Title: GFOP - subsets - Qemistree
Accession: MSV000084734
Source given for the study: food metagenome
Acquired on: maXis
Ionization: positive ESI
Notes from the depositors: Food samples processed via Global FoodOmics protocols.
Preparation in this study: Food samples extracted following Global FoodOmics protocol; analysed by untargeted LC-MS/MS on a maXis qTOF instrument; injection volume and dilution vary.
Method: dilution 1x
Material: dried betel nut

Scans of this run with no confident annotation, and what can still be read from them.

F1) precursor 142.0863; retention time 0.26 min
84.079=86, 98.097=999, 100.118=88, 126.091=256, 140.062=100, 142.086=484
Ion C7H12NO2+, likely [M+H]+ of C7H11NO2; structure open. Estimated probability 0.71.
Assigned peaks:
142.086: C7H12NO2+ (precursor)
98.097: C6H12N+ (loss of CO2)

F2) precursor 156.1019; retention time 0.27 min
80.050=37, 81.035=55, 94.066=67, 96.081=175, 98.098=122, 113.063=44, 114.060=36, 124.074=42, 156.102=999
Ion C8H14NO2+, likely [M+H]+ of C8H13NO2; structure open.

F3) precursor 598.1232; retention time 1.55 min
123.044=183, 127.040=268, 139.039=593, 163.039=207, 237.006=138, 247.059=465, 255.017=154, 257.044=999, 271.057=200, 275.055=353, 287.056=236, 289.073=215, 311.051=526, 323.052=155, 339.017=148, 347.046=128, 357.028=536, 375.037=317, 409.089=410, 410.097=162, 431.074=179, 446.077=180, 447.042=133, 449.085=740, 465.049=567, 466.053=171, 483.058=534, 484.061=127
Tentative formulas, best first: C25H28NO14S+, score 0.10. Small ions: 127.040 C6H7O3+, 123.044 C7H7O2+.

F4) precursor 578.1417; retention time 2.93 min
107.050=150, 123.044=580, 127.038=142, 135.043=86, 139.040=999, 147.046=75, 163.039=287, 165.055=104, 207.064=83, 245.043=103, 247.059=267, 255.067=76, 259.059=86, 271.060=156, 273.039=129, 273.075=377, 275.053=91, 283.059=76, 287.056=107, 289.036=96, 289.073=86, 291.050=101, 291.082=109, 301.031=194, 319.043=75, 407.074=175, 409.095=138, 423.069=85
Small ions: 139.040 C7H7O3+, 123.044 C7H7O2+, 107.050 C7H7O+.

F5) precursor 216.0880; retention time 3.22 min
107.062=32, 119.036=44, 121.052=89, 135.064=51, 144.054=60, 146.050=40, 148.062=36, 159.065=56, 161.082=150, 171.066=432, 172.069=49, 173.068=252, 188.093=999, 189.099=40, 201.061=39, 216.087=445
Precursor loses CO to 188.093, CH3NO to 171.066.

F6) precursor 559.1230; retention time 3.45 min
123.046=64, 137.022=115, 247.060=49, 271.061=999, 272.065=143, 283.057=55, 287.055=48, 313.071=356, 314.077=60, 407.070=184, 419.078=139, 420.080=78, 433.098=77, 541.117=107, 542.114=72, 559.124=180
Best ion formula, uncertain: C30H23O11+. Estimated probability 0.51.
Assigned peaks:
559.124: C30H23O11+ (precursor)
419.078: C23H15O8+
313.071: C17H13O6+
287.055: C15H11O6+
271.061: C15H11O5+
247.060: C13H11O5+

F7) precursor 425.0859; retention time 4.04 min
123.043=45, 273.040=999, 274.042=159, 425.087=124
Tentatively O=c1oc2cc(O)c3c(c2c2cc(O)c(O)cc12)OC(c1ccc(O)c(O)c1)C(O)C3 or a related isomer (C22H16O9, [M+H]+). Class: Flavonoids. Estimated probability 0.51.
Assigned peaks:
425.087: C22H17O9+ (precursor)
273.040: C14H9O6+
Structure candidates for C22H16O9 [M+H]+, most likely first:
O=c1oc2cc(O)c3c(c2c2cc(O)c(O)cc12)OC(c1ccc(O)c(O)c1)C(O)C3 (0.35)
not listed (0.65)

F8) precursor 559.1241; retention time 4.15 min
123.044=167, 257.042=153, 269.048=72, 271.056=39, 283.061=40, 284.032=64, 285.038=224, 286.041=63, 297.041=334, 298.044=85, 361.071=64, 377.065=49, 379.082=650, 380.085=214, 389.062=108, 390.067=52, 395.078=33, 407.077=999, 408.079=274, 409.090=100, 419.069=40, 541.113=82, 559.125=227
Ion C30H23O11+, likely [M+H]+ of C30H22O11; structure open. Estimated probability 0.84.
Assigned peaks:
559.125: C30H23O11+ (precursor)
541.113: C30H21O10+ (loss of H2O)
409.090: C22H17O8+
407.077: C22H15O8+
379.082: C21H15O7+
377.065: C21H13O7+
361.071: C21H13O6+
297.041: C16H9O6+
285.038: C15H9O6+
283.061: C16H11O5+
123.044: C7H7O2+
Structure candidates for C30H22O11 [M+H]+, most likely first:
Abiesinol A, O=C1Oc2cc(O)c3c(c2C12c1c(O)cc(O)cc1OC2c1ccc(O)cc1)OC(c1ccc(O)c(O)c1)C(O)C3 (0.38)
not listed (0.62)
